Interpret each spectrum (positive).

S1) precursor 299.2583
57.0727 5
67.0524 4
81.0730 6
123.1161 4 C9H15+
130.9400 19
135.1150 6
186.9993 27
199.1750 5
235.2406 5 C17H31+ (loss of CH2O2 + H2O)
239.1260 8
240.2339 6
243.0621 12
245.2279 8
253.2512 6 C17H33O+ (loss of CH2O2)
257.1553 9
263.2363 14 C18H31O+ (loss of 2 H2O)
281.2469 100 C18H33O2+ (loss of H2O)
282.2648 4
ID: Composition C18H35O3+; not identified further. This scan alone may not settle the call. Confidence 0.90. It comes off at 1.0 min.
Ranked candidates for C18H34O3 [M+H]+: 10-Oxooctadecanoic acid, CCCCCCCCC(=O)CCCCCCCCC(=O)O: 0.10; 9-Oxooctadecanoic acid, CCCCCCCCCC(=O)CCCCCCCC(=O)O: 0.05; FA 18:1+1O, CCCCCCCCC1OC1CCCCCCCC(=O)O: 0.05; 11-Oxooctadecanoic acid, CCCCCCCC(=O)CCCCCCCCCC(=O)O: 0.05; 8-oxo-octadecanoic acid, CCCCCCCCCCC(=O)CCCCCCC(=O)O: 0.03; other: 0.72

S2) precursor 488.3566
89.0611 2
119.0853 1
121.0641 3 C8H9O+
133.0852 4
147.0802 1
165.0901 3 C10H13O2+
177.1092 2
209.1145 1
233.1888 4 C16H25O+ (piece *CCOc1ccc(C(C)(C)CC(C)(C)C)cc1)
271.1525 1
277.2162 7
315.1844 1
321.2430 1
359.2082 21 C18H31O7+ (piece *c1ccc(OCCOCCOCCOCCOCCOCCO)cc1)
415.2129 3
471.2693 1
471.3316 52 C26H47O7+ (loss of NH3)
488.3568 100 C26H50NO7+ precursor
ID: Likely CC(C)(C)CC(C)(C)c1ccc(OCCOCCOCCOCCOCCOCCO)cc1 (C26H46O7, [M+NH4]+). Class: Benzene and substituted derivatives. Confidence 0.78. It comes off at 1.1 min.
Ranked candidates for C26H46O7 [M+NH4]+: CC(C)(C)CC(C)(C)c1ccc(OCCOCCOCCOCCOCCOCCO)cc1: 0.78; other: 0.22

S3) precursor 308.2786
57.0726 4
71.0873 4
85.1030 4
89.0604 22
133.0859 9
144.0148 1
151.0963 77 C6H15O4+
179.0483 2
291.2523 100 C16H35O4+ (loss of NH3)
308.2799 41 C16H38NO4+ precursor
ID: Ion formula probably C16H38NO4+. Confidence 0.69. It comes off at 1.2 min.
Ranked candidates for C16H34O4 [M+NH4]+: 2-[2-(2-decoxyethoxy)ethoxy]ethanol, CCCCCCCCCCOCCOCCOCCO: 0.20; 2-[2-[2-(3-methylnonoxy)ethoxy]ethoxy]ethanol, CCCCCCC(C)CCOCCOCCOCCO: 0.04; 2-[2-[2-(8-methylnonoxy)ethoxy]ethoxy]ethanol, CC(C)CCCCCCCOCCOCCOCCO: 0.04; 2-[2-[2-(2-methylnonoxy)ethoxy]ethoxy]ethanol, CCCCCCCC(C)COCCOCCOCCO: 0.03; other: 0.69

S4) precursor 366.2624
88.0784 2
88.1128 100 C5H14N+
91.0555 6
109.1009 2
135.1236 2
179.1396 3
205.1599 2
223.1128 1
238.2511 8
240.2661 4
274.2327 9
279.0936 2
303.2674 4
313.2435 2
330.3149 16
331.2632 17
348.2885 34
349.2723 6
ID: Ion formula probably C21H36NO4+. This scan alone may not settle the call. Confidence 0.83. It comes off at 1.2 min.

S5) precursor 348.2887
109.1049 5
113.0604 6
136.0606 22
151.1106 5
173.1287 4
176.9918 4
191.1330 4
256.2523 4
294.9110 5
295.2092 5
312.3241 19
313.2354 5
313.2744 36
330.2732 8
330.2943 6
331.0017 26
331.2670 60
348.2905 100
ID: Composition C22H38NO2+; not identified further. It comes off at 1.3 min.

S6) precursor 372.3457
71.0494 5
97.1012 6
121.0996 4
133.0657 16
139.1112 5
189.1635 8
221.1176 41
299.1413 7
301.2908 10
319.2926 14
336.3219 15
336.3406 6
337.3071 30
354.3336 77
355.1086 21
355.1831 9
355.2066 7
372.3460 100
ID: Ion formula probably C22H46NO3+. It comes off at 1.4 min.

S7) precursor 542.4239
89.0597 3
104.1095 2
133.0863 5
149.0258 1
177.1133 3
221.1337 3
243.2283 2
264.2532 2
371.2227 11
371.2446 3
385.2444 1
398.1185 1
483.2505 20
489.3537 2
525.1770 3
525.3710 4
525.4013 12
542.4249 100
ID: Composition C27H60NO9+; not identified further. This scan alone may not settle the call. It comes off at 1.4 min.

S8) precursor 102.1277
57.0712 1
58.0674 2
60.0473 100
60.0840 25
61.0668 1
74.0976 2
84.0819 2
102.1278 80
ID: Ion formula probably C6H16N+. It comes off at 1.4 min.

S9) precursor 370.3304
81.0715 5
95.0839 9
109.1036 8
119.0846 5 C9H11+
121.1013 6 C9H13+
142.0781 7
145.1039 6
157.1021 23
198.1834 7
203.1433 5 C14H19O+
214.1806 8 C12H24NO2+
228.1983 9
244.1896 6 C13H26NO3+
317.2792 17
334.3080 18
335.2931 75 C22H39O2+ (loss of H2O + NH3)
352.3204 85 C22H42NO2+ (loss of H2O)
370.3293 100 C22H44NO3+ precursor
ID: Likely formula C22H43NO3 ([M+H]+, ion C22H44NO3+). Confidence 0.78. It comes off at 1.4 min.

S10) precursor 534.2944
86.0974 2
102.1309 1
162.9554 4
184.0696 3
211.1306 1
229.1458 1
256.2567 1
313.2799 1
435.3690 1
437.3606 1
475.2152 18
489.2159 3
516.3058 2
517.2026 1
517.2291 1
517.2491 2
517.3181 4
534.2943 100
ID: Ion formula probably C24H50KNO7P+. This scan alone may not settle the call. It comes off at 1.5 min.

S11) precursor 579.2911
300.2018 1
301.0860 2
301.1392 100 C16H22NaO4+
322.3139 1
519.3085 2
579.2962 21 C32H44NaO8+ precursor
ID: Ion formula probably C32H44NaO8+. Confidence 0.84. It comes off at 1.5 min.

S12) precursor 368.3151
88.1120 6 C5H14N+
175.1426 5
193.1571 7
201.1283 5 C14H17O+
208.1662 6
211.1697 6 C13H23O2+
212.1667 7
226.1795 10 C13H24NO2+
228.1969 10 C13H26NO2+
242.2107 4 C14H28NO2+
267.1614 26
315.2616 7
327.1844 5
332.3008 4
333.2766 55 C22H37O2+ (loss of H2O + NH3)
350.3031 46 C22H40NO2+ (loss of H2O)
351.2888 13 C22H39O3+ (loss of NH3)
368.3145 100 C22H42NO3+ precursor
ID: Likely formula C22H41NO3 ([M+H]+, ion C22H42NO3+). Confidence 0.89. It comes off at 1.6 min.

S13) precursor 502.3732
85.1024 1
88.1133 2
89.0593 2
121.0624 2
133.0853 3
135.0772 1
165.0912 3 C10H13O2+
177.1185 1
209.1135 2
247.2017 2
291.2306 5
335.2516 2
359.2053 13 C18H31O7+
361.2878 1
485.2886 2
485.3468 38 C27H49O7+ (loss of NH3)
500.7734 1
502.3707 100 C27H52NO7+ precursor
ID: Likely formula C27H48O7 ([M+NH4]+, ion C27H52NO7+). This scan alone may not settle the call. Confidence 0.86. It comes off at 1.6 min.
Ranked candidates for C27H48O7 [M+NH4]+: CCCCCCCCCc1ccc(OCCOCCOCCOCCOCCOCCO)cc1: 0.21; CCCCCCC(C)(C)c1ccc(OCCOCCOCCOCCOCCOCCO)cc1: 0.15; CCCCCCCCCc1ccccc1OCCOCCOCCOCCOCCOCCO: 0.07; other: 0.57

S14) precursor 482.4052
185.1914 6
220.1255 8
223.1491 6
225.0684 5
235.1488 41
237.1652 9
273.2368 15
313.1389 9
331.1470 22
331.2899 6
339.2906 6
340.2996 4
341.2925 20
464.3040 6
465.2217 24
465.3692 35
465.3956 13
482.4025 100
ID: Ion formula probably C25H56NO7+. This scan alone may not settle the call. It comes off at 1.8 min.

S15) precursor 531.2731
91.0556 1
111.0438 1
119.0857 50 C9H11+
122.0717 1
133.0643 10 C9H9O+
135.0814 1
235.1475 3 C18H19+
237.1612 1
243.1018 2 C15H15O3+
253.1560 1
261.1128 1
263.1272 6 C15H19O4+
279.1203 1
307.1164 5 C16H19O6+
397.1971 11 C31H25+
410.2983 1
411.1794 9 C24H27O6+
531.2730 100 C33H39O6+ precursor
ID: Ion formula probably C33H39O6+. This ion alone may not settle the call. Confidence 0.88. It comes off at 2.2 min.

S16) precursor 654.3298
337.0230 4 C11H15O8P2+
393.0849 5 C15H23O8P2+
469.1150 4
525.1778 13 C25H35O8P2+
581.2393 32 C29H43O8P2+ (loss of C4H11N)
635.2740 2
637.3015 100 C33H51O8P2+ (loss of NH3)
638.9611 2
654.3281 12 C33H54NO8P2+ precursor
ID: [M+NH4]+ of C33H50O8P2; best candidate, uncertain: CC(C)(C)c1ccc(OP2(=O)OCC3(CO2)COP(=O)(Oc2ccc(C(C)(C)C)cc2C(C)(C)C)OC3)c(C(C)(C)C)c1. Confidence 0.63. It comes off at 2.5 min.
Ranked candidates for C33H50O8P2 [M+NH4]+: CC(C)(C)c1ccc(OP2(=O)OCC3(CO2)COP(=O)(Oc2ccc(C(C)(C)C)cc2C(C)(C)C)OC3)c(C(C)(C)C)c1: 0.63; other: 0.37

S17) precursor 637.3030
147.1169 1
239.0459 2
295.1089 1
337.0235 11 C11H15O8P2+
393.0856 12 C15H23O8P2+
413.0539 1
469.1169 8 C21H27O8P2+
525.1788 31 C25H35O8P2+
579.3908 1
581.2407 82 C29H43O8P2+ (loss of C4H8)
635.2705 2
637.3027 100 C33H51O8P2+ precursor
ID: Ion formula probably C33H51O8P2+. This ion alone may not settle the call. Confidence 0.76. It comes off at 2.7 min.

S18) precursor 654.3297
239.0467 1
337.0229 5 C11H15O8P2+
393.0851 6 C15H23O8P2+
469.1163 5 C21H27O8P2+
525.1778 14 C25H35O8P2+
581.2396 35 C29H43O8P2+ (loss of C4H11N)
635.2728 3
637.3019 100 C33H51O8P2+ (loss of NH3)
638.3594 3
638.7587 3
638.9598 5
639.1514 2
639.3371 3
654.3286 12 C33H54NO8P2+ precursor
ID: [M+NH4]+ of C33H50O8P2; best candidate, uncertain: CC(C)(C)c1ccc(OP2(=O)OCC3(CO2)COP(=O)(Oc2ccc(C(C)(C)C)cc2C(C)(C)C)OC3)c(C(C)(C)C)c1. Confidence 0.63. It comes off at 2.7 min.
Ranked candidates for C33H50O8P2 [M+NH4]+: CC(C)(C)c1ccc(OP2(=O)OCC3(CO2)COP(=O)(Oc2ccc(C(C)(C)C)cc2C(C)(C)C)OC3)c(C(C)(C)C)c1: 0.63; other: 0.37

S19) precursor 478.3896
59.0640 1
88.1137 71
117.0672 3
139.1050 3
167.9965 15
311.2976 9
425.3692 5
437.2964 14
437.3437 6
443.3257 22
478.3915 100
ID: Composition C29H52NO4+; not identified further. This scan alone may not settle the call. It comes off at 2.9 min.

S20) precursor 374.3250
69.0718 4
81.0749 3
83.0884 3
93.0723 3
95.0863 5 C7H11+
97.1030 4
109.1015 6 C8H13+
121.1012 5 C9H13+
135.1166 8 C10H15+
149.1350 4
165.1664 5
177.1603 5
247.2403 25
265.2514 60 C18H33O+
283.2635 8 C18H35O2+ (loss of C3H9NO2)
339.2870 82
357.2981 100 C21H41O4+ (loss of NH3)
374.3249 30 C21H44NO4+ precursor
ID: Tentatively the lipid MG 18:1 (C21H40O4, [M+NH4]+). This ion alone may not settle the call. Confidence 0.55. It comes off at 3.0 min.

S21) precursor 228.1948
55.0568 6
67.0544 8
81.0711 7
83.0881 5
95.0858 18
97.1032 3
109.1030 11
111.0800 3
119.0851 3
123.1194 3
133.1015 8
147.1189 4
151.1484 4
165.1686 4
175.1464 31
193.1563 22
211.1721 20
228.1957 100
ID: Composition C13H26NO2+; not identified further. This scan alone may not settle the call. It comes off at 3.1 min.

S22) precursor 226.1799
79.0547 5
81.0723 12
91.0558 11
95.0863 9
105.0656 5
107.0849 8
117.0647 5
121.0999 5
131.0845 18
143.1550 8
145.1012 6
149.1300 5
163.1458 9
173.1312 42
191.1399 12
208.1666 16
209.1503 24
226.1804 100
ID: Composition C13H24NO2+; not identified further. This scan alone may not settle the call. It comes off at 3.3 min.

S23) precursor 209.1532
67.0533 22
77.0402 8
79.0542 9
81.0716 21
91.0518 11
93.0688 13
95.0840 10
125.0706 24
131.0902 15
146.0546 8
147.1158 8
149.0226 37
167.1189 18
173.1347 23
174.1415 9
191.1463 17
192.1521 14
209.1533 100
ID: Composition C13H21O2+; not identified further. It comes off at 3.3 min.

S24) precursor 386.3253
81.0706 30 C6H9+
95.0864 50 C7H11+
107.0861 25 C8H11+
121.0990 21
131.0862 28 C10H11+
147.1153 23
149.1334 19
163.1488 43 C12H19+
173.1315 66 C13H17+
175.1470 64 C13H19+
181.1596 38 C12H21O+
191.1428 23 C13H19O+
193.1582 30 C13H21O+
209.1491 25
211.1677 20
227.1661 21
228.1933 80
244.1892 100 C13H26NO3+
ID: Ion formula probably C22H44NO4+. This scan alone may not settle the call. Confidence 0.78. It comes off at 3.3 min.

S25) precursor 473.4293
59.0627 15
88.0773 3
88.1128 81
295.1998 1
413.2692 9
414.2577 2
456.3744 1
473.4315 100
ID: Low-mass fragments fit 88.1128 C5H14N+. Formula candidates: C27H57N2O4+ (score 0.23, explains 43%). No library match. It comes off at 3.3 min.

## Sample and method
Organism or sample type: Homo sapiens
Genotype: scrambled control
Medium: delipidated serum DMEM
Time: 24 hours
Strain: HuH-7_Lok
Treatment: BSA-oleic acid
Material: cells
Method: positive mode QTOF
Dose: 200 uM
Data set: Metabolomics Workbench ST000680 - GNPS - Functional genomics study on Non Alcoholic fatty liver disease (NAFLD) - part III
Tags: Metabolomics Workbench, ST000680, MS analysis
